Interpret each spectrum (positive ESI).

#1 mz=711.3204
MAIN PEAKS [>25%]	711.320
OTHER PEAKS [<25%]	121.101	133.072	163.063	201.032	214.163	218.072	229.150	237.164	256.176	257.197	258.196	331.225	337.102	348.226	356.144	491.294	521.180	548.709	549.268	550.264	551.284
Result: Neutral losses: C6H10O5 to 549.268. Fragments with one fitting formula: 121.101 C9H13+. Retention 4.9 min.

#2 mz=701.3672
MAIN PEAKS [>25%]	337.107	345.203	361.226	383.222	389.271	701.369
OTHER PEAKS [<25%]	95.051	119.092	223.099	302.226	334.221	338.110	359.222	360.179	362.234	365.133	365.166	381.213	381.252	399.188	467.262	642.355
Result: Ranked ion formulas (unconfirmed): C41H48F3N4O3+, score 0.50. Top candidate: [M+H]+ of C41H47F3N4O3. Under C41H48F3N4O3+: peaks explained: 334.221 C17H30F2NO3+, 95.051 C3H8FO2+. Retention 6.0 min.

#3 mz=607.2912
MAIN PEAKS [>25%]	547.269 [C34H35N4O3+]	607.292 [C36H39N4O5+ precursor]
OTHER PEAKS [<25%]	79.056	137.132 [C10H17+]	145.105	149.059 [C9H9O2+]	160.052	198.862	204.082 [C15H10N+]	280.269	285.012	290.241	344.300	365.288	402.172 [C25H24NO4+]	446.205 [C26H28N3O4+]	459.227 [C28H31N2O4+]	461.240 [C28H33N2O4+]	505.227 [C31H29N4O3+]	540.466	548.270	578.259
Result: Tentative composition C36H39N4O5+. Retention 8.8 min.

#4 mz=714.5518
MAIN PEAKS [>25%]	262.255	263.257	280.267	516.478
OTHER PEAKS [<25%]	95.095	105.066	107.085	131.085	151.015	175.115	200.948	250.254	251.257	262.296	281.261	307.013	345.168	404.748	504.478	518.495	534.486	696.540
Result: Composition C40H76NO9+; not identified further. Retention 9.4 min.

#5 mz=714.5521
MAIN PEAKS [>25%]	262.254 [C18H32N+]	263.257
OTHER PEAKS [<25%]	94.066 [C6H8N+]	98.910	108.092	121.105	181.161	233.221	245.229	250.254 [C17H32N+]	251.257	264.265	272.253	280.263 [C18H34NO+]	505.475 [C37H61+]	506.479	516.478 [C34H62NO2+]	517.485	518.498	534.486 [C34H64NO3+]	535.486 [C38H63O+]	711.476
Result: Tentatively the lipid HexCer 34:2;O3 (C40H75NO9, [M+H]+). Retention 9.4 min.

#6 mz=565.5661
MAIN PEAKS [>25%]	281.294 [C18H37N2+]	282.281 [C18H36NO+]	283.286	309.327 [C20H41N2+]	310.311 [C20H40NO+]	311.313
OTHER PEAKS [<25%]	132.985	158.962	193.085	215.923	249.168	299.307 [C18H39N2O+]	300.313	312.320	320.198	323.135	323.160	323.922	327.335 [C20H43N2O+]	328.340	508.314	547.562
Result: [M+H]+ of C36H72N2O2; a weak lead is N-[2-(hexadecanoylamino)ethyl]octadecanamide, CCCCCCCCCCCCCCCCCC(=O)NCCNC(=O)CCCCCCCCCCCCCCC or something close to it. Retention 10.5 min.
Ranked candidates for C36H72N2O2 [M+H]+: 66% N-[2-(hexadecanoylamino)ethyl]octadecanamide, CCCCCCCCCCCCCCCCCC(=O)NCCNC(=O)CCCCCCCCCCCCCCC; 34% other

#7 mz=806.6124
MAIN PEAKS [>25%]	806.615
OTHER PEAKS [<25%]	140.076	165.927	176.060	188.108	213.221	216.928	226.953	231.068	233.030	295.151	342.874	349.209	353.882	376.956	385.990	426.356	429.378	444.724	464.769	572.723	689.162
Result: Tentative composition C45H85NNaO9+. Another ion of the same compound would help confirm this. Retention 11.3 min.

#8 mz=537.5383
MAIN PEAKS [>25%]	282.280 [C18H36NO+]
OTHER PEAKS [<25%]	140.972	158.965	189.025	208.896	209.034	225.880	237.108	267.117	281.296 [C18H37N2+]	282.034	283.286	284.292	285.295	291.116	299.309	305.170	309.131	311.302	321.125	327.342	365.148
Result: Ion C34H69N2O2+, likely [M+H]+ of C34H68N2O2; structure open. A better scan would help confirm this. Retention 12.2 min.
Ranked candidates for C34H68N2O2 [M+H]+: 27% N-[2-(hexadecanoylamino)ethyl]hexadecanamide, CCCCCCCCCCCCCCCC(=O)NCCNC(=O)CCCCCCCCCCCCCCC; 3% 2-hexyl-N-[2-(2-hexyldecanoylamino)ethyl]decanamide, CCCCCCCCC(CCCCCC)C(=O)NCCNC(=O)C(CCCCCC)CCCCCCCC; 70% other

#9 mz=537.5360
MAIN PEAKS [>25%]	282.281 [C18H36NO+]	299.306 [C18H39N2O+]
OTHER PEAKS [<25%]	281.296 [C18H37N2+]	283.283	300.309	537.537 [C34H69N2O2+ precursor]
Result: [M+H]+ of C34H68N2O2; a weak lead is N-[2-(hexadecanoylamino)ethyl]hexadecanamide, CCCCCCCCCCCCCCCC(=O)NCCNC(=O)CCCCCCCCCCCCCCC or something close to it. Likely class: Fatty Acyls. Retention 12.2 min.
Ranked candidates for C34H68N2O2 [M+H]+: 65% N-[2-(hexadecanoylamino)ethyl]hexadecanamide, CCCCCCCCCCCCCCCC(=O)NCCNC(=O)CCCCCCCCCCCCCCC; 35% other

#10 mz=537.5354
MAIN PEAKS [>25%]	282.280 [C18H36NO+]
OTHER PEAKS [<25%]	254.246	281.296 [C18H37N2+]	283.284	299.306 [C18H39N2O+]	300.310
Result: [M+H]+ of C34H68N2O2; a weak lead is N-[2-(hexadecanoylamino)ethyl]hexadecanamide, CCCCCCCCCCCCCCCC(=O)NCCNC(=O)CCCCCCCCCCCCCCC or something close to it. Likely class: Fatty Acyls. Retention 12.2 min.
Ranked candidates for C34H68N2O2 [M+H]+: 66% N-[2-(hexadecanoylamino)ethyl]hexadecanamide, CCCCCCCCCCCCCCCC(=O)NCCNC(=O)CCCCCCCCCCCCCCC; 34% other

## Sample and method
Organism: Porites
MS platform: maXis
Study design: Coral (Porites) samples were collected to allow 3D visualization of the coral metabolome.
Material: coral tissue
Data set: 3D Coral Metabolomics
